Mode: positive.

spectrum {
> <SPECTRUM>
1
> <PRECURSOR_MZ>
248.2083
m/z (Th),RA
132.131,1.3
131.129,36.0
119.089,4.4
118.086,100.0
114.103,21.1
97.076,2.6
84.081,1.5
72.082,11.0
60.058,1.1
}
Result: Ranked ion formulas (unconfirmed): C10H26N5O2+ 0.58. If right, neutral C10H25N5O2, [M+H]+. Assuming C10H26N5O2+: fragments: 131.129 C5H15N4+, 118.086 C5H12NO2+, 114.103 C5H12N3+. Eluted at 0.2 min.

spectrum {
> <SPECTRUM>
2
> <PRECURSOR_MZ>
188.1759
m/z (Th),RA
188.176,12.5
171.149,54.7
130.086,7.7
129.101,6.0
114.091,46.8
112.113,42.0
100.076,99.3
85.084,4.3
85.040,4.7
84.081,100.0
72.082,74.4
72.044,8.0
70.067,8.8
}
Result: Likely N1-Acetylspermidine, CC(=O)NCCCNCCCCN (C9H21N3O, [M+H]+). Class: Carboximidic acids and derivatives. (p = 0.88). Eluted at 0.2 min.
Peak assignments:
- 72.044 C3H6NO+ (loss of C6H16N2)
- 72.082 C4H10N+ from *CCCCN
- 84.081 C5H10N+ (loss of C4H12N2O)
- 85.040 C3H5N2O+ (loss of C6H17N)
- 100.076 C5H10NO+ from *CCCNC(C)=O
- 112.113 C7H14N+ (loss of C2H8N2O)
- 114.091 C6H12NO+ (loss of C3H10N2)
- 171.149 C9H19N2O+ (loss of NH3)
- 188.176 precursor
Candidates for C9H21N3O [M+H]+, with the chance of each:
- 0.88 N1-Acetylspermidine, CC(=O)NCCCNCCCCN
- 0.12 none of these

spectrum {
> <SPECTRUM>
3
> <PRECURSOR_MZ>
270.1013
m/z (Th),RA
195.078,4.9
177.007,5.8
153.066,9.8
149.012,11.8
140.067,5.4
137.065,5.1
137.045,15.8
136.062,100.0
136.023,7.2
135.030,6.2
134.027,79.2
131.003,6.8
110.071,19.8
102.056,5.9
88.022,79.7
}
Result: By mass alone: 153.066 C7H9N2O2+, 136.062 C5H6N5+, 110.071 C5H8N3+. Eluted at 0.3 min.

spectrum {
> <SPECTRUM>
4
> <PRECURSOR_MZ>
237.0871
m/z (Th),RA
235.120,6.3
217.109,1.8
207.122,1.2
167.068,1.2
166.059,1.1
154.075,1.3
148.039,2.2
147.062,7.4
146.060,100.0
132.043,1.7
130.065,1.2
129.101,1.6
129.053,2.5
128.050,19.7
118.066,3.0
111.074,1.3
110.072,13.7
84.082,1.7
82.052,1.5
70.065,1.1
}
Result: Ion C11H13N2O4+, likely [M+H]+ of C11H12N2O4; structure open. A better scan would help confirm this. (p = 0.92). Eluted at 0.4 min.
Peak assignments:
- 128.050 C9H6N+ (loss of C2H7NO4)
- 146.060 C9H8NO+ (loss of C2H5NO3)
Candidates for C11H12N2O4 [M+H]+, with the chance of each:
- 0.32 3-(3-hydroxy-2-oxo-2,3-dihydro-1H-indol-3-yl)-alanine, NC(CC1(O)C(=O)Nc2ccccc21)C(=O)O
- 0.08 O=C(O)C1CC2c3ccccc3N(O)C2(O)N1
- 0.05 O=C(O)C1CC2(O)c3cccc(O)c3NC2N1
- 0.04 2-amino-3-[(3S)-3-hydroperoxyindol-3-yl]propanoic acid, NC(CC1(OO)C=Nc2ccccc21)C(=O)O
- 0.04 2-amino-3-(1-hydroxy-2-oxo-3H-indol-3-yl)propanoic acid, NC(CC1C(=O)N(O)c2ccccc21)C(=O)O
- 0.47 none of these

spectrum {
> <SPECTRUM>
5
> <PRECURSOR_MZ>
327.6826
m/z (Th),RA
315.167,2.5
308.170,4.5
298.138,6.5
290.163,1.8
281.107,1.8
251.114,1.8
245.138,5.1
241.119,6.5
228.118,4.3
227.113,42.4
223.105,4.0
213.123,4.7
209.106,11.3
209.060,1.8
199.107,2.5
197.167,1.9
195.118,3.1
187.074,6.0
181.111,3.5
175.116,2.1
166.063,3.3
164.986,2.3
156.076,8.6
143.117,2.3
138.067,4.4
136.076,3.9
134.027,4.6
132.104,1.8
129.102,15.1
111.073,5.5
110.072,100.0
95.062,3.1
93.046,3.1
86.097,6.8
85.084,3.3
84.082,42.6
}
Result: By mass alone: 110.072 C5H8N3+, 86.097 C5H12N+. Eluted at 0.5 min.

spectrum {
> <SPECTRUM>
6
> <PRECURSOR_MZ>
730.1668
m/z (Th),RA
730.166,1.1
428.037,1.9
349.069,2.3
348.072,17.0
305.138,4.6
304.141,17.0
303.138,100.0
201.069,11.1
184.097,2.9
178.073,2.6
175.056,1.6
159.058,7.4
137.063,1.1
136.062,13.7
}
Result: Likely 3'-dephospho-acetyl-coenzyme A, CC(=O)SCCNC(=O)CCNC(=O)C(O)C(C)(C)COP(=O)(O)OP(=O)(O)OCC1OC(n2cnc3c(N)ncnc32)C(O)C1O (C23H37N7O14P2S, [M+H]+). Class: Fatty Acyls. (p = 0.72). Eluted at 2.2 min.
Peak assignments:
- 136.062 C5H6N5+ protonated adenine
- 159.058 C6H11N2OS+
- 730.166 precursor
Candidates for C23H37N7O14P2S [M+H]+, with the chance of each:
- 0.72 3'-dephospho-acetyl-coenzyme A, CC(=O)SCCNC(=O)CCNC(=O)C(O)C(C)(C)COP(=O)(O)OP(=O)(O)OCC1OC(n2cnc3c(N)ncnc32)C(O)C1O
- 0.28 none of these

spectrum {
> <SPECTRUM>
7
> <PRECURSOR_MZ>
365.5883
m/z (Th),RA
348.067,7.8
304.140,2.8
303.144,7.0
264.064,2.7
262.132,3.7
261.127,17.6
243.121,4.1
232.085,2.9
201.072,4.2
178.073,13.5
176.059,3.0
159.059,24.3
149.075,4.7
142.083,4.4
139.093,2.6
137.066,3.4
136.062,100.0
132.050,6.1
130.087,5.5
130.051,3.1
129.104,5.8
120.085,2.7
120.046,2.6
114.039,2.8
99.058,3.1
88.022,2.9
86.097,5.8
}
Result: By mass alone: 136.062 C5H6N5+, 86.097 C5H12N+. Eluted at 2.2 min.

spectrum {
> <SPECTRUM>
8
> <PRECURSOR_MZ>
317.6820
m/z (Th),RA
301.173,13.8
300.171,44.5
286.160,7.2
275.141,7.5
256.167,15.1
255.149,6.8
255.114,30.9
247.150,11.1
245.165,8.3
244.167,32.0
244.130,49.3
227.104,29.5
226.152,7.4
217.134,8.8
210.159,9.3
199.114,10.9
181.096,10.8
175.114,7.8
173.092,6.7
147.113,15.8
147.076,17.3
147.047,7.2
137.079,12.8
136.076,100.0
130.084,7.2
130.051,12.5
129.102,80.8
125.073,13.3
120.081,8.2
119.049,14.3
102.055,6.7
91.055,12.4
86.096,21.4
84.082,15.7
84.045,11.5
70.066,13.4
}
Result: By mass alone: 102.055 C4H8NO2+, 86.096 C5H12N+, 84.082 C5H10N+, 84.045 C4H6NO+, 70.066 C4H8N+. Eluted at 2.3 min.

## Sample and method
Sample origin: Akkermansia muciniphila
Mass spectrometer: impact HD
This injection: extract: methanol-water (4:1)
Study: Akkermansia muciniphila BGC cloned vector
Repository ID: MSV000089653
